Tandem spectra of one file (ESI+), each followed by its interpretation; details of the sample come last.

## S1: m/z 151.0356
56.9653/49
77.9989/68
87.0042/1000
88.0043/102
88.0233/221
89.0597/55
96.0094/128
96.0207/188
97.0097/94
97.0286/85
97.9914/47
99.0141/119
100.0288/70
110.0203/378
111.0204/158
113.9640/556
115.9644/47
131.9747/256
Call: Fragments with one fitting formula: 97.0286 C5H5O2+. No confident formula. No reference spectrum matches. Observed at 8.2 min.

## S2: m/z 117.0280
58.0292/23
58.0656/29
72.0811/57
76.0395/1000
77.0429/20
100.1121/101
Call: No confident formula. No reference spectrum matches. Observed at 7.0 min.

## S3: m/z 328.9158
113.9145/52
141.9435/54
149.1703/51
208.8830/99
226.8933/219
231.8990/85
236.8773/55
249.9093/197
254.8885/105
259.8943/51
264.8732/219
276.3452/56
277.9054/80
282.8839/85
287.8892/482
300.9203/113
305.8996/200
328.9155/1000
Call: Likely inorganic or metal-containing ion. Observed at 7.0 min.

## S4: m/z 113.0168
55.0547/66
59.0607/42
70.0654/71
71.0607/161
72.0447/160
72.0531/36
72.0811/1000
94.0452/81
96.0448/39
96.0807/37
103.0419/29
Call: No confident formula. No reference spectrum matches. Observed at 7.0 min.

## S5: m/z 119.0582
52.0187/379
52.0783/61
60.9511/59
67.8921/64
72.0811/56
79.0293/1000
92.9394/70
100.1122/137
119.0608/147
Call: Fragments with one fitting formula: 52.0187 C3H2N+. No confident formula. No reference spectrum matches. Observed at 6.9 min.

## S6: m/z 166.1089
56.0191/23
71.9257/29
83.0605/29
122.0993/29
124.0095/30
124.0872/411 (C6H10N3+ loss of CH2N2)
125.0714/220
125.0826/1000 (C5H9N4+ loss of C2H3N)
125.0906/191
125.1076/68
126.0549/34
126.0669/51
126.1280/43
138.8253/29
148.0878/47
149.0825/42 (C7H9N4+ loss of NH3)
166.1092/292 (C7H12N5+ precursor)
Call: Tentative composition C7H12N5+. This spectrum alone may not be enough to confirm it. Observed at 6.8 min.

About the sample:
Organism or sample type: Staphylococcus aureus
Acquired on: Q Exactive
Preparation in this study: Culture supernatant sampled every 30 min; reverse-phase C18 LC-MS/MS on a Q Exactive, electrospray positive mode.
Medium: cation-adjusted Mueller-Hinton broth
Material: culture supernatant
Time: 60 min
Method: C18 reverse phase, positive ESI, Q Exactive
Strain: USA300
Data set: U01 Staphylococcus Aureus USA300 Orbitrap Tandem MS
Accession: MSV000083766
